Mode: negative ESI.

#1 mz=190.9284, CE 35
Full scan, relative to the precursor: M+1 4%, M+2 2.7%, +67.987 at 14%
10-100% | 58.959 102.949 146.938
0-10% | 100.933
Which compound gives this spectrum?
Likely inorganic or metal-containing ion. Elutes at 2 s.

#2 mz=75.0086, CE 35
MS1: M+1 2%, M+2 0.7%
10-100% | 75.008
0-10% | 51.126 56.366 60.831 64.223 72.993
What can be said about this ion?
Ion formula C2H3O3-; adduct and structure open. A better scan would help confirm this. Elutes at 2 s.

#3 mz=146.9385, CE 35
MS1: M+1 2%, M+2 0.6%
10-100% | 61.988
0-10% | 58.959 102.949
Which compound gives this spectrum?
Probably not a sample metabolite as such: iron adduct ion, FeC2H3O4-. A better scan would help confirm this. Elutes at 2 s.

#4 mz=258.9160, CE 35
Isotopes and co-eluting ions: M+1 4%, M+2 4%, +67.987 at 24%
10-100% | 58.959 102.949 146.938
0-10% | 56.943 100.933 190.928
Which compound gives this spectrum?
Likely inorganic or metal-containing ion. Elutes at 3 s.

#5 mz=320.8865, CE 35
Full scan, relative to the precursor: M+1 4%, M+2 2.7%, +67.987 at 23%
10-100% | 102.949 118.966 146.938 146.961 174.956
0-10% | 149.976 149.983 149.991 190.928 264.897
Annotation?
Likely inorganic or metal-containing ion. Elutes at 3 s.

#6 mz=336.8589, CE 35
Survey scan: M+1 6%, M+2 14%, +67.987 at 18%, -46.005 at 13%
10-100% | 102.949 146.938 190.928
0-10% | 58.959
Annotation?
Likely inorganic or metal-containing ion. Elutes at 3 s.

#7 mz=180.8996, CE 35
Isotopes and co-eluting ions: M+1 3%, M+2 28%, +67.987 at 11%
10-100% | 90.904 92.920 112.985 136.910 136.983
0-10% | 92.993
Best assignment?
Likely inorganic or metal-containing ion. Elutes at 4 s.

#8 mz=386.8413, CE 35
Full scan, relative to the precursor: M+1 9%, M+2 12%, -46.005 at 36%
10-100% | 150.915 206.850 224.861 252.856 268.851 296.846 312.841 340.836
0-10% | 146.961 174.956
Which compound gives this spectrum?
Likely inorganic or metal-containing ion. Elutes at 4 s.

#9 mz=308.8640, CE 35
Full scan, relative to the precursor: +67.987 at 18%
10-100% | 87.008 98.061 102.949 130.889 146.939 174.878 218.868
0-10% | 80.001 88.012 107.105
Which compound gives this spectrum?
Likely inorganic or metal-containing ion. Elutes at 4 s.

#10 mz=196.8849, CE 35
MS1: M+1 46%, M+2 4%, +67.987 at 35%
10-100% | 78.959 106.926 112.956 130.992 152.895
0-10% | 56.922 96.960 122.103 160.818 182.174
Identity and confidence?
Likely inorganic or metal-containing ion. Elutes at 4 s.

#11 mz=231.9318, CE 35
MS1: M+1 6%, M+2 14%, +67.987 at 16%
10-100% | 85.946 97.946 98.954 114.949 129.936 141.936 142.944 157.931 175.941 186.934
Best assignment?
Likely inorganic or metal-containing ion. Elutes at 4 s.

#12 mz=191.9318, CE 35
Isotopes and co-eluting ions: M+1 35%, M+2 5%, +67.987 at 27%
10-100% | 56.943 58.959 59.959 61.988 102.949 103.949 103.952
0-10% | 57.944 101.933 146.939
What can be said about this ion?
Likely inorganic or metal-containing ion. Elutes at 4 s.

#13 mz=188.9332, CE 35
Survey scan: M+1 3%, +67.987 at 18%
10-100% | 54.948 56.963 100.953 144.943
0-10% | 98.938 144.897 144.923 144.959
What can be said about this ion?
Likely inorganic or metal-containing ion. Elutes at 4 s.

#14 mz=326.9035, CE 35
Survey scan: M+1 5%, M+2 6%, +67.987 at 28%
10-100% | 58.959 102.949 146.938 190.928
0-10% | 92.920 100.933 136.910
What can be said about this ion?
Likely inorganic or metal-containing ion. Elutes at 4 s.

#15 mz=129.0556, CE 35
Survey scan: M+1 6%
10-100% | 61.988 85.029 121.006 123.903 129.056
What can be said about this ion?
Best ion formula, uncertain: C6H9O3-. Some main peaks are unassigned, so the spectrum may be mixed. Elutes at 5 s.

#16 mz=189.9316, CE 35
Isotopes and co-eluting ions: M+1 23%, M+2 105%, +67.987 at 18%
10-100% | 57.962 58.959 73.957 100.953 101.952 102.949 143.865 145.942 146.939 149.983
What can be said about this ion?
Likely inorganic or metal-containing ion. Elutes at 5 s.

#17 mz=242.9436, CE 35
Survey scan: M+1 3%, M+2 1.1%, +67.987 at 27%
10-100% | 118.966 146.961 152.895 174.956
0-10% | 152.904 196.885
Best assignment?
Likely inorganic or metal-containing ion. Elutes at 6 s.

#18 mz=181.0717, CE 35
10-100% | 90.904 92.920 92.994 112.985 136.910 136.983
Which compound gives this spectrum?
Best ion formula, uncertain: C6H13O6-. The call may need more than this one scan. Some main peaks are unassigned, so the spectrum may be mixed. The spectrum may be mixed. Elutes at 6 s.

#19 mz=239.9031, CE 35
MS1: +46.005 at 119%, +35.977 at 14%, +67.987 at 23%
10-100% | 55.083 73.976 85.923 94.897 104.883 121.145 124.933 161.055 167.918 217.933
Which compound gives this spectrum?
Likely inorganic or metal-containing ion. Elutes at 6 s.

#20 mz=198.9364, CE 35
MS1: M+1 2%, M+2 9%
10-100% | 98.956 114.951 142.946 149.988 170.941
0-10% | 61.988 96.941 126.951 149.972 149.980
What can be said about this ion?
Likely inorganic or metal-containing ion. Elutes at 6 s.

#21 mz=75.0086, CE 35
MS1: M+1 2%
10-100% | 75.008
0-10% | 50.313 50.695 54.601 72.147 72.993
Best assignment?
Ion formula C2H3O3-; adduct and structure open. A better scan would help confirm this. Elutes at 7 s.

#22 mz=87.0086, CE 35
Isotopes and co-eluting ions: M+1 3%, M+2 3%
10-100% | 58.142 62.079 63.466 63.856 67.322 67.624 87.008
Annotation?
Best ion formula, uncertain: C3H3O3-. Another ion of the same compound would help confirm this. Some main peaks are unassigned, so the spectrum may be mixed. Elutes at 8 s.

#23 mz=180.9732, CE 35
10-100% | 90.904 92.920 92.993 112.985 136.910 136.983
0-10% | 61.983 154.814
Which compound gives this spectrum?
Best ion formula, uncertain: C3HF3NaO4-. Another ion of the same compound would help confirm this. Some main peaks are unassigned, so the spectrum may be mixed. The spectrum may be mixed. Elutes at 10 s.

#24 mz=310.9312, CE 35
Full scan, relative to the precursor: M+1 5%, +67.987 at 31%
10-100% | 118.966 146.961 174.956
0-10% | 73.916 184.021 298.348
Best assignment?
Likely inorganic or metal-containing ion. Elutes at 10 s.

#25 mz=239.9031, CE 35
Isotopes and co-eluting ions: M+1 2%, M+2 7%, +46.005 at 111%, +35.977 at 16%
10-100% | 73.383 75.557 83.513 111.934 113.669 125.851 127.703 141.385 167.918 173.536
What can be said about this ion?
Likely inorganic or metal-containing ion. A better scan would help confirm this. Elutes at 11 s.

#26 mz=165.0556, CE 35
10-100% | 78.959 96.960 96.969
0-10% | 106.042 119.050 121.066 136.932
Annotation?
Ion formula C9H9O3-; adduct and structure open. Some main peaks are unassigned, so the spectrum may be mixed. The spectrum may be mixed. Elutes at 11 s.

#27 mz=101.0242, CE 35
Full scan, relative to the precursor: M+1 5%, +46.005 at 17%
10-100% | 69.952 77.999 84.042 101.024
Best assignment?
Ion formula C4H5O3-; adduct and structure open. Possibly formed in the source. Some main peaks are unassigned, so the spectrum may be mixed. Elutes at 12 s.

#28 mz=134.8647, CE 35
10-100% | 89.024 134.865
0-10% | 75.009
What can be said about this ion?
Formula: undetermined. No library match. Elutes at 12 s.

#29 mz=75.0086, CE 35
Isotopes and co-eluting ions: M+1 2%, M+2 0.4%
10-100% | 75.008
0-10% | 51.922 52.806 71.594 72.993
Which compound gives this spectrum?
Best ion formula, uncertain: C2H3O3-. Possibly formed in the source. Elutes at 12 s.

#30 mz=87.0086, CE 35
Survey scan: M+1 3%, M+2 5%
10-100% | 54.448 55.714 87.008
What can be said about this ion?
Best ion formula, uncertain: C3H3O3-. Another ion of the same compound would help confirm this. Elutes at 13 s.

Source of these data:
Species: Homo sapiens
Acquired on: Thermo Fusion Tribrid Orbitrap
Material: colon biopsy
Clinical group: ulcerative colitis
Treatment: before FMT-AID
Run details: chromatography: Reversed phase; ACQUITY UPLC CSH C18 (100 x 1 mm, 1.7 um); factor: Pre-FMT; sample source: Biopsy
Title: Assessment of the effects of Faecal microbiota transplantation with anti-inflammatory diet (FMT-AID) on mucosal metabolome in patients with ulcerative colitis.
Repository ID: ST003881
